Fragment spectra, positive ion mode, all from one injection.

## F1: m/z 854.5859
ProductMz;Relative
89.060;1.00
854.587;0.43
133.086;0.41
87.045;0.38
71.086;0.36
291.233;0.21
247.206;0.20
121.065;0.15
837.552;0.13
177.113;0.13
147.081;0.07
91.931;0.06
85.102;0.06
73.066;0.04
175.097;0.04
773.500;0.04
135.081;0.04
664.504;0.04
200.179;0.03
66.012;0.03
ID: [M+NH4]+ of C43H80O15; a weak lead is CCCCCCCCCc1ccc(OCCOCCOCCOCCOCCOCCOCCOCCOCCOCCOCCOCCOCCOCCO)cc1 or something close to it. (p = 0.52). It comes off at 2.9 min.
Peak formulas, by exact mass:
  71.086 C5H11+
  73.066 C4H9O+
  85.102 C6H13+
  87.045 C4H7O2+
  89.060 C4H9O2+
  121.065 C8H9O+
  133.086 C6H13O3+
  147.081 C10H11O+
  175.097 C8H15O4+
  177.113 C8H17O4+
  247.206 C17H27O+
  291.233 C19H31O2+
  854.587 C43H84NO15+ (precursor)
Candidates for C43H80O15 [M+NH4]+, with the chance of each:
  CCCCCCCCCc1ccc(OCCOCCOCCOCCOCCOCCOCCOCCOCCOCCOCCOCCOCCOCCO)cc1 (0.33)
  CCC(C)CCC(CC)c1ccc(OCCOCCOCCOCCOCCOCCOCCOCCOCCOCCOCCOCCOCCOCCO)cc1 (0.06)
  CCCCCCC(C)(C)c1ccc(OCCOCCOCCOCCOCCOCCOCCOCCOCCOCCOCCOCCOCCOCCO)cc1 (0.04)
  none of these (0.57)

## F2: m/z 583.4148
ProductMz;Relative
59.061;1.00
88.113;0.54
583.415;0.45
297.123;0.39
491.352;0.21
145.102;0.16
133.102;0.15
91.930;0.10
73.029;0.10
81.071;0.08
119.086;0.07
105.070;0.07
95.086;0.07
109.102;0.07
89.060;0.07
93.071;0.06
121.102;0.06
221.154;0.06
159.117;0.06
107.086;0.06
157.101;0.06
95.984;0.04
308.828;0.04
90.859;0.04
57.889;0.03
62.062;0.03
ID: Best ion formula, uncertain: C40H55O3+. Much of the strong signal is not assigned to this ion. It comes off at 3.0 min.

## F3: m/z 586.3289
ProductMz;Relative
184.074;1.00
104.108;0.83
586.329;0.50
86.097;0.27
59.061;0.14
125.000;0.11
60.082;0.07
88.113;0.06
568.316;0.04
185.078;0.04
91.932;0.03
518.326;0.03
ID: Small ions: 104.108 C5H14NO+, 88.113 C5H14N+, 86.097 C5H12N+, 60.082 C3H10N+, 59.061 C2H7N2+. Possible markers: 104.108 (choline). Tentative formulas, best first: C35H44N3O5+ (score 0.22, explains 88%). It comes off at 2.8 min.

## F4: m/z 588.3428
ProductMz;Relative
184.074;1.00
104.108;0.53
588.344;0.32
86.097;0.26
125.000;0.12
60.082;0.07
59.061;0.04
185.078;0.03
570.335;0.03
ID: Small ions: 104.108 C5H14NO+, 86.097 C5H12N+, 60.082 C3H10N+. Possible markers: 104.108 (choline). It comes off at 3.0 min.

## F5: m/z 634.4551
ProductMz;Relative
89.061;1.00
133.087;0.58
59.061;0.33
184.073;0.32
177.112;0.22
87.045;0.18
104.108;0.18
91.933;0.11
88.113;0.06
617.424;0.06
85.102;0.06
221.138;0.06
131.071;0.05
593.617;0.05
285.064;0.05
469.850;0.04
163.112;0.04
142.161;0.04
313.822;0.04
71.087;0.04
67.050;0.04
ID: Small ions: 104.108 C5H14NO+, 89.061 C4H9O2+, 88.113 C5H14N+, 87.045 C4H7O2+, 85.102 C6H13+, 59.061 C2H7N2+. Possible markers: 104.108 (choline), 89.061 (polyethylene glycol unit). It comes off at 2.8 min.

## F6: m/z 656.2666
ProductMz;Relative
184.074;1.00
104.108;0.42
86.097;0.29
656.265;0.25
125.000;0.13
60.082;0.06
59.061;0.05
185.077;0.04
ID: Small ions: 104.108 C5H14NO+, 86.097 C5H12N+, 60.082 C3H10N+, 59.061 C2H7N2+. Possible markers: 104.108 (choline). It comes off at 2.8 min.

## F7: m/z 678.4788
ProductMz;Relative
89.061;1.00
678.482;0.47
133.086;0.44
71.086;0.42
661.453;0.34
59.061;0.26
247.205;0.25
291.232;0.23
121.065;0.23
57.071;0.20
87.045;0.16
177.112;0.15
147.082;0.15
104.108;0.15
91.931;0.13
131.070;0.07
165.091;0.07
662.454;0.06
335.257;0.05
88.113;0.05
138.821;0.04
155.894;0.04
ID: [M+NH4]+ of C35H64O11; a weak lead is CC(C)CCCCCCc1ccc(OCCOCCOCCOCCOCCOCCOCCOCCOCCOCCO)cc1 or something close to it. Likely class: Phenol ethers. (p = 0.52). It comes off at 3.0 min.
Peak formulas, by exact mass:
  57.071 C4H9+
  71.086 C5H11+
  87.045 C4H7O2+
  89.061 C4H9O2+
  121.065 C8H9O+
  131.070 C6H11O3+
  133.086 C6H13O3+
  147.082 C10H11O+
  165.091 C10H13O2+
  177.112 C8H17O4+
  291.232 C19H31O2+
  335.257 C21H35O3+
  661.453 C35H65O11+ loss of NH3
  678.482 C35H68NO11+ (precursor)
Candidates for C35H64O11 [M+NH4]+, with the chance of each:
  CCCCCCCCCc1ccc(OCCOCCOCCOCCOCCOCCOCCOCCOCCOCCO)cc1 (0.29)
  CCCCCCC(C)(C)c1ccc(OCCOCCOCCOCCOCCOCCOCCOCCOCCOCCO)cc1 (0.14)
  CC(C)C(C)CC(C)(C)c1ccc(OCCOCCOCCOCCOCCOCCOCCOCCOCCOCCO)cc1 (0.06)
  CC(C)CCCCCCc1ccc(OCCOCCOCCOCCOCCOCCOCCOCCOCCOCCO)cc1 (0.03)
  none of these (0.48)

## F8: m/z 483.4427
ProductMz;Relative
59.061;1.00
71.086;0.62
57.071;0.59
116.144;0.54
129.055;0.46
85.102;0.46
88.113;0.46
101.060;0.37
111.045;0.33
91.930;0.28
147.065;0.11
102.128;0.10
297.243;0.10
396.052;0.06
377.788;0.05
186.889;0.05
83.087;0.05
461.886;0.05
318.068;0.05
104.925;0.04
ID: Ion C30H59O4+, likely [M+H]+ of C30H58O4; structure open. Likely class: Fatty Acyls. A better scan would help confirm this. (p = 0.91). It comes off at 2.8 min.
Peak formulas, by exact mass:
  57.071 C4H9+
  71.086 C5H11+
  83.087 C6H11+
  85.102 C6H13+
  101.060 C5H9O2+
  111.045 C6H7O2+
  129.055 C6H9O3+
  147.065 C6H11O4+
  297.243 C18H33O3+ loss of C12H26O
Candidates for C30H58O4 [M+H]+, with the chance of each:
  bis(10-methylundecyl) hexanedioate, CC(C)CCCCCCCCCOC(=O)CCCCC(=O)OCCCCCCCCCC(C)C (0.21)
  didodecyl hexanedioate, CCCCCCCCCCCCOC(=O)CCCCC(=O)OCCCCCCCCCCCC (0.08)
  bis(2-ethyldecyl) hexanedioate, CCCCCCCCC(CC)COC(=O)CCCCC(=O)OCC(CC)CCCCCCCC (0.04)
  bis(2-butyloctyl) hexanedioate, CCCCCCC(CCCC)COC(=O)CCCCC(=O)OCC(CCCC)CCCCCC (0.04)
  none of these (0.63)

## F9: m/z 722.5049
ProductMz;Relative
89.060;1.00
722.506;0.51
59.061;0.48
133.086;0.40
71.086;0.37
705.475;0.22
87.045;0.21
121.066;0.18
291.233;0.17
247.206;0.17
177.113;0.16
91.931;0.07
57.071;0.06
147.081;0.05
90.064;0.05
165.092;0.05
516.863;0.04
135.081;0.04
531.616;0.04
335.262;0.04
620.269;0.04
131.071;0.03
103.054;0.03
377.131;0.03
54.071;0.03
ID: [M+NH4]+ of C37H68O12; a weak lead is CCCCCCCCCc1ccc(OCCOCCOCCOCCOCCOCCOCCOCCOCCOCCOCCO)cc1 or something close to it. Likely class: Phenol ethers. (p = 0.53). It comes off at 3.0 min.
Peak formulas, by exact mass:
  57.071 C4H9+
  71.086 C5H11+
  87.045 C4H7O2+
  89.060 C4H9O2+
  121.066 C8H9O+
  133.086 C6H13O3+
  135.081 C9H11O+
  147.081 C10H11O+
  165.092 C10H13O2+
  177.113 C8H17O4+
  247.206 C17H27O+
  291.233 C19H31O2+
  335.262 C21H35O3+
  722.506 C37H72NO12+ (precursor)
Candidates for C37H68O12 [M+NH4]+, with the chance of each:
  CCCCCCCCCc1ccc(OCCOCCOCCOCCOCCOCCOCCOCCOCCOCCOCCO)cc1 (0.35)
  CCCCCCC(C)(C)c1ccc(OCCOCCOCCOCCOCCOCCOCCOCCOCCOCCOCCO)cc1 (0.11)
  CCC(C)CCC(CC)c1ccc(OCCOCCOCCOCCOCCOCCOCCOCCOCCOCCOCCO)cc1 (0.07)
  none of these (0.47)

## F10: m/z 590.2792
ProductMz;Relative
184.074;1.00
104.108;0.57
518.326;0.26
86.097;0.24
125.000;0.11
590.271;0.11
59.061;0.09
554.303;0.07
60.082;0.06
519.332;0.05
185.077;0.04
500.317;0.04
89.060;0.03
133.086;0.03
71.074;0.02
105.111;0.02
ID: Tentative formulas, best first: C32H45KN3O3S+ (score 0.52, explains 88%). Top candidate: [M+K]+ of C32H45N3O3S. If C32H45KN3O3S+: peaks explained: 104.108 C5H14NO+, 86.097 C5H12N+, 60.082 C3H10N+, 59.061 C2H7N2+. It comes off at 2.9 min.

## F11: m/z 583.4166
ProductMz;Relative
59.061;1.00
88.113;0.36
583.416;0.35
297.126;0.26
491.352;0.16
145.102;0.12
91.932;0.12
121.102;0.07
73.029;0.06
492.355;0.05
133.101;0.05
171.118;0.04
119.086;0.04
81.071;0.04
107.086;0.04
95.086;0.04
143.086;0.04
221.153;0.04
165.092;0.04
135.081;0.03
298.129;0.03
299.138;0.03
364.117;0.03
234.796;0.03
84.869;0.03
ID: Best ion formula, uncertain: C40H55O3+. This spectrum alone may not be enough to confirm it. Much of the strong signal is not assigned to this ion. It comes off at 2.8 min.

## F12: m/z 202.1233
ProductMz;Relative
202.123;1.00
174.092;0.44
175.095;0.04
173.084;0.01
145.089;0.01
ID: [M+H]+ of C13H15NO; best candidate, uncertain: 6-ethoxy-2,4-dimethylquinoline, CCOc1ccc2nc(C)cc(C)c2c1. (p = 0.66). It comes off at 2.9 min.
Peak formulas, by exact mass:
  174.092 C11H12NO+ loss of C2H4
  202.123 C13H16NO+ (precursor)
Candidates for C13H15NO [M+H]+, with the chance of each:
  6-ethoxy-2,4-dimethylquinoline, CCOc1ccc2nc(C)cc(C)c2c1 (0.66)
  none of these (0.34)

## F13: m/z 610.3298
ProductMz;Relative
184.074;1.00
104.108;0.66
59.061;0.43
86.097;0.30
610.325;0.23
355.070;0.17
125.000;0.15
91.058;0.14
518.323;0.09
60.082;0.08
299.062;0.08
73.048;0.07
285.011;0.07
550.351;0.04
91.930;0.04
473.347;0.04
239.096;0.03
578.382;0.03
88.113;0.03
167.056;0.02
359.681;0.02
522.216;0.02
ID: Small ions: 104.108 C5H14NO+, 86.097 C5H12N+, 60.082 C3H10N+, 59.061 C2H7N2+. Possible markers: 104.108 (choline). It comes off at 2.8 min.

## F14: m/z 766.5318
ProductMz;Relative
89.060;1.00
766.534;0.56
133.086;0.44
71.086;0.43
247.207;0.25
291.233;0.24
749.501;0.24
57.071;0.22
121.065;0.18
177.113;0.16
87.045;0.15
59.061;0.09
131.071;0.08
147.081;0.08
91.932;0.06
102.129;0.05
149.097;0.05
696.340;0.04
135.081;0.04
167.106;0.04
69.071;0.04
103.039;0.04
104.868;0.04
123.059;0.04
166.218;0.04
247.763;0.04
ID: [M+NH4]+ of C39H72O13; a weak lead is CCCCCCCCCc1ccc(OCCOCCOCCOCCOCCOCCOCCOCCOCCOCCOCCOCCO)cc1 or something close to it. Likely class: Phenol ethers. (p = 0.53). It comes off at 2.9 min.
Peak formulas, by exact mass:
  57.071 C4H9+
  71.086 C5H11+
  87.045 C4H7O2+
  89.060 C4H9O2+
  121.065 C8H9O+
  131.071 C6H11O3+
  133.086 C6H13O3+
  135.081 C9H11O+
  147.081 C10H11O+
  149.097 C10H13O+
  177.113 C8H17O4+
  247.207 C17H27O+
  291.233 C19H31O2+
  766.534 C39H76NO13+ (precursor)
Candidates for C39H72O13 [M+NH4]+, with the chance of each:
  CCCCCCCCCc1ccc(OCCOCCOCCOCCOCCOCCOCCOCCOCCOCCOCCOCCO)cc1 (0.34)
  CCCCCCC(C)(C)c1ccc(OCCOCCOCCOCCOCCOCCOCCOCCOCCOCCOCCOCCO)cc1 (0.10)
  CCC(C)CCC(CC)c1ccc(OCCOCCOCCOCCOCCOCCOCCOCCOCCOCCOCCOCCO)cc1 (0.06)
  CCCCC(CCCC)c1ccc(OCCOCCOCCOCCOCCOCCOCCOCCOCCOCCOCCOCCO)cc1 (0.03)
  none of these (0.47)

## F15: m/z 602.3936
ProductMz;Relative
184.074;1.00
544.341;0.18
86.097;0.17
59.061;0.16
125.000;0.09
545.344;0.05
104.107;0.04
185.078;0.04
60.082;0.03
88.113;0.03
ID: Small ions: 86.097 C5H12N+, 59.061 C2H7N2+. It comes off at 3.0 min.

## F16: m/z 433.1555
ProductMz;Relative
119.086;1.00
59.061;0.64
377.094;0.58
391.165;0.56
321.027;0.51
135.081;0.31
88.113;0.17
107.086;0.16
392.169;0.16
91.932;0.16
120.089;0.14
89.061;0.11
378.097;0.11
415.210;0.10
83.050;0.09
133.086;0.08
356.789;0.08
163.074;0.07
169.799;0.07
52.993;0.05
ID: Mass differences fit C4H8 to 377.094. Small ions: 119.086 C9H11+, 107.086 C8H11+, 89.061 C4H9O2+, 88.113 C5H14N+, 59.061 C2H7N2+. It comes off at 2.8 min.

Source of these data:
Sample origin: Homo sapiens
Acquired on: Q-Exactive
Preparation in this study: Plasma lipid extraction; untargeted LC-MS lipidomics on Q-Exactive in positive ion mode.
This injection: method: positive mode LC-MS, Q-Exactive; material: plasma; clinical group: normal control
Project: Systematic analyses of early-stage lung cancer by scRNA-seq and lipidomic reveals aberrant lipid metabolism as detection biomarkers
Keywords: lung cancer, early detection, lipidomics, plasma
